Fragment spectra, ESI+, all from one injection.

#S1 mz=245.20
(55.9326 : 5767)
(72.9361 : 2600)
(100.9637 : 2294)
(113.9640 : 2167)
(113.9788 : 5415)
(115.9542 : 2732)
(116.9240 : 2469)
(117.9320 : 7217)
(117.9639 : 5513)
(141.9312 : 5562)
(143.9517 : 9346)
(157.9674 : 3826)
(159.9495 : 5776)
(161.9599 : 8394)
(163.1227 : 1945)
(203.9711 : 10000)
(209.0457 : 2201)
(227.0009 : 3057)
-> Likely inorganic or metal-containing ion. A better scan would help confirm this. Retention time: 2.2 min.

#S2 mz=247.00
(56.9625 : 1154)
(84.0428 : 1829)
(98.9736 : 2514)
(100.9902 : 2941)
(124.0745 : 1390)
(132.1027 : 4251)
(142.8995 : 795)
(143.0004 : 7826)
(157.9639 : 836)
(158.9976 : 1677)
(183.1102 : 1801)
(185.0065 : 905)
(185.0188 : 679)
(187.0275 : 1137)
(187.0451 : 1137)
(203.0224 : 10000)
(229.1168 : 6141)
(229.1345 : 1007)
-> Likely inorganic or metal-containing ion. A better scan would help confirm this. Retention time: 2.2 min.

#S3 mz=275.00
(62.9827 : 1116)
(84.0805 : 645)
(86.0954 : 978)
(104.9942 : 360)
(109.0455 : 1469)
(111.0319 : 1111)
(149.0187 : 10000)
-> Likely inorganic or metal-containing ion. A better scan would help confirm this. Retention time: 2.2 min.

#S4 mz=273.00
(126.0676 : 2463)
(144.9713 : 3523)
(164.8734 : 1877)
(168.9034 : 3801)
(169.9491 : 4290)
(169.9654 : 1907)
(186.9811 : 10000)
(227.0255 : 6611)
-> Likely inorganic or metal-containing ion. A better scan would help confirm this. Retention time: 2.2 min.

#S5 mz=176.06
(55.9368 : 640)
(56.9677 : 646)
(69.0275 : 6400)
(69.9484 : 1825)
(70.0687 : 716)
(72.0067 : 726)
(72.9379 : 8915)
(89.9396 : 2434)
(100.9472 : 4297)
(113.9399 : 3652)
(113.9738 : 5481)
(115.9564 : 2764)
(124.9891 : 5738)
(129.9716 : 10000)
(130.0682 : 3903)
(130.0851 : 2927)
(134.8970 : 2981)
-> Likely inorganic or metal-containing ion. A better scan would help confirm this. Retention time: 2.2 min.

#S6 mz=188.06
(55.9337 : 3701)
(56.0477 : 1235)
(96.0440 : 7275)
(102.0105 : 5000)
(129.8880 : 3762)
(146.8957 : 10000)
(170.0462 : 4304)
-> Likely inorganic or metal-containing ion. A better scan would help confirm this. Retention time: 2.2 min.

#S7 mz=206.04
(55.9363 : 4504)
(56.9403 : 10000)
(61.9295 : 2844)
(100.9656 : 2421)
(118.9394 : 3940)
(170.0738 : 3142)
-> Likely inorganic or metal-containing ion. A better scan would help confirm this. Retention time: 2.2 min.

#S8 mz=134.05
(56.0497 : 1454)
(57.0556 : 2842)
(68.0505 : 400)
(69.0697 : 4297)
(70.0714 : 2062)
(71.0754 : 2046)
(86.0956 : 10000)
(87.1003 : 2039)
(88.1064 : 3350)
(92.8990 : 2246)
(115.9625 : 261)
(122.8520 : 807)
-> Likely inorganic or metal-containing ion. A better scan would help confirm this. Retention time: 2.2 min.

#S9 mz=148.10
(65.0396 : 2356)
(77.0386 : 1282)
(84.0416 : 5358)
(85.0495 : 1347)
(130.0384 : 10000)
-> Likely inorganic or metal-containing ion. A better scan would help confirm this. Retention time: 2.2 min.

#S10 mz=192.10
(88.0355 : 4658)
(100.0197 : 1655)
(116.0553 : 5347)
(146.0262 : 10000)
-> Likely inorganic or metal-containing ion. A better scan would help confirm this. Retention time: 2.2 min.

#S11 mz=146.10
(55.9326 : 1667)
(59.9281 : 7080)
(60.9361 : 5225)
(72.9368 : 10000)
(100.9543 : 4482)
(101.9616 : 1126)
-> Likely inorganic or metal-containing ion. Retention time: 2.2 min.

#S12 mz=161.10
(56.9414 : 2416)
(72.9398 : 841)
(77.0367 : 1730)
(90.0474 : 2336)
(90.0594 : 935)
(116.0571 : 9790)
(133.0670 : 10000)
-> Likely inorganic or metal-containing ion. A better scan would help confirm this. Retention time: 2.2 min.

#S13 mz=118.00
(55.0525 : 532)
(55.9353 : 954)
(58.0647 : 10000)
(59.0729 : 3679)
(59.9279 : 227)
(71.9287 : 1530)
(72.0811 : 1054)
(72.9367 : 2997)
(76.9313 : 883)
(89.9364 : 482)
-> Likely inorganic or metal-containing ion. Retention time: 2.2 min.

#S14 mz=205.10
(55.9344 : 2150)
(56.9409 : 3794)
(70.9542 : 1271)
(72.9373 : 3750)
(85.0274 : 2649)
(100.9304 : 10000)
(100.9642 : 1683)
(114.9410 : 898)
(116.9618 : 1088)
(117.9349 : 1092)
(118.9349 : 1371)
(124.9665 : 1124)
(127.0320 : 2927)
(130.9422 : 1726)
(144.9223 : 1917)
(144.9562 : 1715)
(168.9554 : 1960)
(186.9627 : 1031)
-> Likely inorganic or metal-containing ion. Retention time: 2.2 min.

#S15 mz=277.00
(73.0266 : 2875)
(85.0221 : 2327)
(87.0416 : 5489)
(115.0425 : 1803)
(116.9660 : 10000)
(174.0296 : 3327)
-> Likely inorganic or metal-containing ion. A better scan would help confirm this. The spectrum may be mixed. Retention time: 2.2 min.

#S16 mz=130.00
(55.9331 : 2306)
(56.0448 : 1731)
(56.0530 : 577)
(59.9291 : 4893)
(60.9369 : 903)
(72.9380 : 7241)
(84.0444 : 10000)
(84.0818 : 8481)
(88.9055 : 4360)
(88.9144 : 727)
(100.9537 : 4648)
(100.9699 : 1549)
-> Likely inorganic or metal-containing ion. A better scan would help confirm this. Retention time: 2.2 min.

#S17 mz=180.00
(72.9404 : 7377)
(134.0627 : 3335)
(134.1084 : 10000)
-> Likely inorganic or metal-containing ion. A better scan would help confirm this. Retention time: 2.2 min.

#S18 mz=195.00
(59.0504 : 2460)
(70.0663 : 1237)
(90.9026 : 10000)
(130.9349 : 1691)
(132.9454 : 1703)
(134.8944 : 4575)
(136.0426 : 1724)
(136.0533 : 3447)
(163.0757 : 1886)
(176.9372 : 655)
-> Likely inorganic or metal-containing ion. Retention time: 2.2 min.

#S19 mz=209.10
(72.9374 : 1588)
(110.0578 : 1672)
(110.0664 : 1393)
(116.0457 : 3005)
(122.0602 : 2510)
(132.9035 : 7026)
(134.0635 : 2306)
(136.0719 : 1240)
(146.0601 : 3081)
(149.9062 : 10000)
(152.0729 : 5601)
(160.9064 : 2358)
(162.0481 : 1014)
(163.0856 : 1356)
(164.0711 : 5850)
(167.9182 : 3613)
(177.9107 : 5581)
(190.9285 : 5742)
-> Likely inorganic or metal-containing ion. A better scan would help confirm this. Retention time: 2.2 min.

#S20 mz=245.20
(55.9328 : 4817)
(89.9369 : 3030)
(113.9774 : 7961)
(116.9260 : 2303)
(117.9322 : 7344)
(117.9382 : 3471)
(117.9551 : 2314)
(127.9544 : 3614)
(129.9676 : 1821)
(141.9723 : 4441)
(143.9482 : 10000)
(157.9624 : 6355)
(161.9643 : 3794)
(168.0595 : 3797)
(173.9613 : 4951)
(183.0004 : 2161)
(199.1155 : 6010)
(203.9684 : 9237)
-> Likely inorganic or metal-containing ion. A better scan would help confirm this. Retention time: 2.2 min.

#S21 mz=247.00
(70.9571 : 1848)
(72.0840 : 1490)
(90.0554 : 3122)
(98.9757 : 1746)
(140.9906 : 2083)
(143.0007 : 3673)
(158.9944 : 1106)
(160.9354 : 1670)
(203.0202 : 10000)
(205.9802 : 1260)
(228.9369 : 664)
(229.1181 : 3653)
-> Likely inorganic or metal-containing ion. A better scan would help confirm this. Retention time: 2.2 min.

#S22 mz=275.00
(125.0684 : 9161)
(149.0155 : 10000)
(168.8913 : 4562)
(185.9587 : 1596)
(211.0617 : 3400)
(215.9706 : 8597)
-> Likely inorganic or metal-containing ion. A better scan would help confirm this. Retention time: 2.2 min.

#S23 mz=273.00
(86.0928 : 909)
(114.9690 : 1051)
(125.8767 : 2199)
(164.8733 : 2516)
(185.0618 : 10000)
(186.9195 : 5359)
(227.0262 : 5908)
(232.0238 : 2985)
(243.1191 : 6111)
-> Likely inorganic or metal-containing ion. A better scan would help confirm this. Retention time: 2.2 min.

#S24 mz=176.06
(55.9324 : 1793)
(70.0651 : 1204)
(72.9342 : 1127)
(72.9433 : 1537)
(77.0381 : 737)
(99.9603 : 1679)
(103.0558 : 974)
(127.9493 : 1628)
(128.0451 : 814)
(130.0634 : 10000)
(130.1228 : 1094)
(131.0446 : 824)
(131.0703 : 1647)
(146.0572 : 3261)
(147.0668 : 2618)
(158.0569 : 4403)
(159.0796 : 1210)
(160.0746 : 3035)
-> Likely inorganic or metal-containing ion. A better scan would help confirm this. Retention time: 2.2 min.

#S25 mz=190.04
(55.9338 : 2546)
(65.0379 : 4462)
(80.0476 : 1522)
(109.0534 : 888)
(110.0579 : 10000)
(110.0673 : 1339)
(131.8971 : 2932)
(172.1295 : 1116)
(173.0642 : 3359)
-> Likely inorganic or metal-containing ion. A better scan would help confirm this. Retention time: 2.2 min.

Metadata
Source: Mus musculus
Instrument: ABI Sciex 5600 TripleTOF
Preparation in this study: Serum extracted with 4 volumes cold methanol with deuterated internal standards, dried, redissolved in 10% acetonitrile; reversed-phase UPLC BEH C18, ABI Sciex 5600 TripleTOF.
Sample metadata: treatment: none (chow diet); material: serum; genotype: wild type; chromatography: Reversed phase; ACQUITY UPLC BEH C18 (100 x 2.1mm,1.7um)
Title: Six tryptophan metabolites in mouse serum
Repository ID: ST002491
